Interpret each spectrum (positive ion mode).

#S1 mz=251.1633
[197.1311,23]
[163.1087,20]
[161.0958,97] C11H13O+ (loss of C4H10O2)
[159.1163,16] C12H15+ (loss of C3H8O3)
[148.0518,29] C9H8O2+•
[147.1152,23]
[145.1004,50] C11H13+
[137.0942,18]
[133.1012,95] C10H13+
[131.0845,45]
[129.0686,20]
[121.1003,40] C9H13+
[121.0653,37] C8H9O+
[119.0855,34] C9H11+
[119.0692,16]
[117.0701,48] C9H9+
[116.0590,16]
[109.1007,62] C8H13+
[107.0845,29]
[105.0709,78] C8H9+
[93.0705,100] C7H9+
[91.0534,41] C7H7+
[89.0356,20]
[81.0687,22]
[69.0703,33] C5H9+
[67.0546,24] C5H7+
[57.0322,29]
[55.0541,31] C4H7+
Interpretation: Composition C15H23O3+; not identified further. A better scan would help confirm this. Estimated probability 0.98. RT = 6.5 min

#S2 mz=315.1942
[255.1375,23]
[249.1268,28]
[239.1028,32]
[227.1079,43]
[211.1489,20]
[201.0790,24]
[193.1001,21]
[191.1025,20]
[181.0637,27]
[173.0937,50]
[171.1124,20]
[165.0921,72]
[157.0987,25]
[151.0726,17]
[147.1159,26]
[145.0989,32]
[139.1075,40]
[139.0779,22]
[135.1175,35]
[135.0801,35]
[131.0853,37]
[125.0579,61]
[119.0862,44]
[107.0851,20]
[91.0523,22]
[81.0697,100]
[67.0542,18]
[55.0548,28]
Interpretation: Composition C20H27O3+; not identified further. RT = 6.5 min

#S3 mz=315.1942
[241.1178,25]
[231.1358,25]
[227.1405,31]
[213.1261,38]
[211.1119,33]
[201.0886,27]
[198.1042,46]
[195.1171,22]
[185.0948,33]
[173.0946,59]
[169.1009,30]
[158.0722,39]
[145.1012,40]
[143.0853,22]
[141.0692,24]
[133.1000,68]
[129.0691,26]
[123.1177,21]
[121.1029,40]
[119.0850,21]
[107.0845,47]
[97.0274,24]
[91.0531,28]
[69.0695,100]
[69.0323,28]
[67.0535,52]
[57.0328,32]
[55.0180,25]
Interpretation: Composition C20H27O3+; not identified further. RT = 6.5 min

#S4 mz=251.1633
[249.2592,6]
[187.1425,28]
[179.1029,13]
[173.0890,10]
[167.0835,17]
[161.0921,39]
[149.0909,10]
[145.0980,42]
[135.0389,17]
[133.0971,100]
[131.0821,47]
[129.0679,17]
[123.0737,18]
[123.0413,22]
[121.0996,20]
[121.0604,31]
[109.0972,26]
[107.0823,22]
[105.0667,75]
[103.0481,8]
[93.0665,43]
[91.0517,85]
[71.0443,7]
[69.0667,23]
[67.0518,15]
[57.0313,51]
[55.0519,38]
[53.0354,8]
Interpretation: Composition C15H23O3+; not identified further. A better scan would help confirm this. Some main peaks are unassigned, so the spectrum may be mixed. RT = 6.5 min

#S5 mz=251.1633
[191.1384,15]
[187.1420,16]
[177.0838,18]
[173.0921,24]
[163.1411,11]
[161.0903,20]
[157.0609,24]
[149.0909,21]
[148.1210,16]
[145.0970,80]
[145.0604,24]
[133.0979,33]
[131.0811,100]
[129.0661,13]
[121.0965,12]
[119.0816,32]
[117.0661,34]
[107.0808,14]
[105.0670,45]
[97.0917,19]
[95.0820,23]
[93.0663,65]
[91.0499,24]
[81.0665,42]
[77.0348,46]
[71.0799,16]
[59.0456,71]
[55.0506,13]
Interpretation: Composition C15H23O3+; not identified further. Some main peaks are unassigned, so the spectrum may be mixed. RT = 6.6 min

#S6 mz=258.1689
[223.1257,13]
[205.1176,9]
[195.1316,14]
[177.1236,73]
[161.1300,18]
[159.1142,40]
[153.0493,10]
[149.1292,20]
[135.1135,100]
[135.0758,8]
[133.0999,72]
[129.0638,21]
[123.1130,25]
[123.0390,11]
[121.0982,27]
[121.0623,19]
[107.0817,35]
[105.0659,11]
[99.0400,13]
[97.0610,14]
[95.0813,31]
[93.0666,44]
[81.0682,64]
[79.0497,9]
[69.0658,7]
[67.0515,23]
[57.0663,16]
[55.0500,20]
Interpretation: Ion formula probably C13H24NO4+. The call may need more than this one scan. Some main peaks are unassigned, so the spectrum may be mixed. RT = 6.5 min

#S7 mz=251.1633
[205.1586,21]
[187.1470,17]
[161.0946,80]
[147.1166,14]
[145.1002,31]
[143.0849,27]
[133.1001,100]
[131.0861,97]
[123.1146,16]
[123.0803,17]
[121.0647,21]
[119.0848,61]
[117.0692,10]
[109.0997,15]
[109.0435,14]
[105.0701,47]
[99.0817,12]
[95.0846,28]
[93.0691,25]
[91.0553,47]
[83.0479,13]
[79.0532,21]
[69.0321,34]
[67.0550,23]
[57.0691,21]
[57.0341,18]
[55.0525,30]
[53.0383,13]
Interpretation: Composition C15H23O3+; not identified further. A better scan would help confirm this. RT = 6.5 min

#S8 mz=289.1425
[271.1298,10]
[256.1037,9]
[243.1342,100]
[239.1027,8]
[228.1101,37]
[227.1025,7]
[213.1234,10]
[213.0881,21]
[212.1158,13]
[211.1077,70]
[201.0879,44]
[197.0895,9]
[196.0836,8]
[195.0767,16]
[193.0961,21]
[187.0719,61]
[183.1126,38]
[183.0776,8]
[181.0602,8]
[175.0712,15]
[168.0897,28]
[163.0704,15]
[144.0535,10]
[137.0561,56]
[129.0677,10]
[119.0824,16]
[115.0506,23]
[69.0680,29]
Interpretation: Composition C17H21O4+; not identified further. A better scan would help confirm this. Some main peaks are unassigned, so the spectrum may be mixed. RT = 6.5 min

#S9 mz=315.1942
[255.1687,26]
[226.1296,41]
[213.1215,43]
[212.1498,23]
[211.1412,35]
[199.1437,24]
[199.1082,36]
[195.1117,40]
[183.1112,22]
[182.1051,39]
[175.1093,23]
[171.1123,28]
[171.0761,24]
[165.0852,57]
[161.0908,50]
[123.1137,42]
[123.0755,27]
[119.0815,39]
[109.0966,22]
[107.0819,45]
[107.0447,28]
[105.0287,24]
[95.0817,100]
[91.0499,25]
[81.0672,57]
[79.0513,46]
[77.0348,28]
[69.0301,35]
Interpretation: Ion formula probably C20H27O3+. Some main peaks are unassigned, so the spectrum may be mixed. RT = 6.5 min

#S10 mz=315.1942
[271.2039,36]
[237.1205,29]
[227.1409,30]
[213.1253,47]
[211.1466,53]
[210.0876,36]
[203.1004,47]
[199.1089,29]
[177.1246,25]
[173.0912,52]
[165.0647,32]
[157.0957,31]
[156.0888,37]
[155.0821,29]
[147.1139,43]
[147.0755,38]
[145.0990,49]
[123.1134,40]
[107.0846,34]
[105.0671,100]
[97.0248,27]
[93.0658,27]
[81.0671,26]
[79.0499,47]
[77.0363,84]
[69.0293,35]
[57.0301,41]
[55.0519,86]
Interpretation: Ion formula probably C20H27O3+. Some main peaks are unassigned, so the spectrum may be mixed. RT = 6.5 min

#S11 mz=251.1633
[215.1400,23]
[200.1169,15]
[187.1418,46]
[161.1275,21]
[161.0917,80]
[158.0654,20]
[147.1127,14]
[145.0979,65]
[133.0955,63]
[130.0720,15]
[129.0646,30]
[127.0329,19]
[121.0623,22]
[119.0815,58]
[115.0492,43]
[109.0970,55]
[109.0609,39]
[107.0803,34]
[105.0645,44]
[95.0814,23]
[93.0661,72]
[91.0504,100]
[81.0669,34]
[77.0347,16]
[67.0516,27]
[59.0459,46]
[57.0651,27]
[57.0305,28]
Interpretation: Ion formula probably C15H23O3+. Some main peaks are unassigned, so the spectrum may be mixed. RT = 6.5 min

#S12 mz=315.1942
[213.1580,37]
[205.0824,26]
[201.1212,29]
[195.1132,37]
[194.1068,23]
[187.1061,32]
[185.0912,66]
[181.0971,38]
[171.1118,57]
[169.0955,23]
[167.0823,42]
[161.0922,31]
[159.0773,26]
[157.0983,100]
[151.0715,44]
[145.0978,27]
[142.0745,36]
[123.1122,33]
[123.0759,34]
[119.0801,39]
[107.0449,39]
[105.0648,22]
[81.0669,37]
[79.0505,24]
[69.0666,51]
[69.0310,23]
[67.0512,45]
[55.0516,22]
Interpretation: Ion formula probably C20H27O3+. Some main peaks are unassigned, so the spectrum may be mixed. RT = 6.6 min

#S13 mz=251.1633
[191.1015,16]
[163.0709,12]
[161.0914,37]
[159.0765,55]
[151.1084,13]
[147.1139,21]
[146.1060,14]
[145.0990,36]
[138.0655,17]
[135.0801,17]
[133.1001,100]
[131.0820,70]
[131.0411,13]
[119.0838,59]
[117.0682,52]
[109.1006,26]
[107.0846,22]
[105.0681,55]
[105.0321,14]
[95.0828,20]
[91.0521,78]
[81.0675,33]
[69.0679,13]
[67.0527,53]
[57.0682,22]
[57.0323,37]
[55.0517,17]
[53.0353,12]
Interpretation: Composition C15H23O3+; not identified further. A better scan would help confirm this. Some main peaks are unassigned, so the spectrum may be mixed. RT = 6.6 min

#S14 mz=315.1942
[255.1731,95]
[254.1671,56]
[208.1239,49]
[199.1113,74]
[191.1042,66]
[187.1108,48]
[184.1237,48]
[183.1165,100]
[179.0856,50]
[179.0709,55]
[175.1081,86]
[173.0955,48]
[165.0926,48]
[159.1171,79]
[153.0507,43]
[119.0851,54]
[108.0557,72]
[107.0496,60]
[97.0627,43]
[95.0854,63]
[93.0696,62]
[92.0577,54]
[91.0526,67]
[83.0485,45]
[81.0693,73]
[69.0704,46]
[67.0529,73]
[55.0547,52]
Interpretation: Composition C20H27O3+; not identified further. RT = 6.5 min

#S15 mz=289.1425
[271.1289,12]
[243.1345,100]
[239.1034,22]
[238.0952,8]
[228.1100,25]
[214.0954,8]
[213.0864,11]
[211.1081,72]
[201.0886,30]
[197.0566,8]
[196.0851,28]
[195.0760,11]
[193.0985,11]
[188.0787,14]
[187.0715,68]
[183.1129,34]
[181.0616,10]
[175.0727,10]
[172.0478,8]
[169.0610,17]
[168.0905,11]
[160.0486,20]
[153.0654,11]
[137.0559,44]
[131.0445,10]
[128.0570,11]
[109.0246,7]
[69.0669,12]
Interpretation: No confident formula. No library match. RT = 6.6 min

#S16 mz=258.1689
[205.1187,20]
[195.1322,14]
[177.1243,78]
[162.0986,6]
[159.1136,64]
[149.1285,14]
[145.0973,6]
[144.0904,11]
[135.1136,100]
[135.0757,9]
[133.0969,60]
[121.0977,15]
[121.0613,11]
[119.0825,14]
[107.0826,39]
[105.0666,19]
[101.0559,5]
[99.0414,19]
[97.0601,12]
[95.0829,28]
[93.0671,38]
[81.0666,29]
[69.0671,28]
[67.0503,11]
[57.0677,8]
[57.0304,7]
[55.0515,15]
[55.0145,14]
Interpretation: Ion formula probably C13H24NO4+. The call may need more than this one scan. Some main peaks are unassigned, so the spectrum may be mixed. RT = 6.6 min

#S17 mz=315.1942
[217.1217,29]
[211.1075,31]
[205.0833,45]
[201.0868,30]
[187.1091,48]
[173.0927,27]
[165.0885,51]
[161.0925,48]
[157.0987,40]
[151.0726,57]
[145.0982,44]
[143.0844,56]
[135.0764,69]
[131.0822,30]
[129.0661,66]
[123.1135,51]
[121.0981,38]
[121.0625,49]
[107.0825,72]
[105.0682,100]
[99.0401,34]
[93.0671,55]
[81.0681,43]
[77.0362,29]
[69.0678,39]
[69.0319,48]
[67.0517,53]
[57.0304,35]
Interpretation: Composition C20H27O3+; not identified further. Some main peaks are unassigned, so the spectrum may be mixed. RT = 6.6 min

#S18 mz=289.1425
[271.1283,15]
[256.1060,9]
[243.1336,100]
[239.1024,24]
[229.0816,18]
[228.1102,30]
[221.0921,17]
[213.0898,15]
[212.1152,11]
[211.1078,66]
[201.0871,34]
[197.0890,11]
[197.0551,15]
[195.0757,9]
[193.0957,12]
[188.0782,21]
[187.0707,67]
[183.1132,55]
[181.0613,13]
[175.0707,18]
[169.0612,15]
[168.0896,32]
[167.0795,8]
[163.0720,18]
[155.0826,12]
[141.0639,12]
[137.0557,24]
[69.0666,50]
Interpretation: No confident formula. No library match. RT = 6.5 min

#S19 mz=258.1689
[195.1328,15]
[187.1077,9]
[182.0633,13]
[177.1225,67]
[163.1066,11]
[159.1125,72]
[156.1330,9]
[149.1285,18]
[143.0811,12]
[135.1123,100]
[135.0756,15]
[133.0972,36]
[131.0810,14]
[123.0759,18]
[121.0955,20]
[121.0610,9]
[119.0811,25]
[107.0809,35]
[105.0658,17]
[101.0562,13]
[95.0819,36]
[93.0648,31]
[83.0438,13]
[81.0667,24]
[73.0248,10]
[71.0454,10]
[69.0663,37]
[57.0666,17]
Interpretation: Composition C13H24NO4+; not identified further. A better scan would help confirm this. Some main peaks are unassigned, so the spectrum may be mixed. RT = 6.5 min

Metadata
Species: Sandwithia guyanensis
Mass spectrometer: 6520 Quadrupole Time-of-Flight LC/MS
Preparation in this study: Bark extract fractionated chromatographically; fractions analysed by LC-MS/MS in positive mode on an Agilent 6520 QTOF.
Sample: material: bark; fraction: F9
Data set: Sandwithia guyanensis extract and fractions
Tags: Sandwithia, Euphorbiaceae
MassIVE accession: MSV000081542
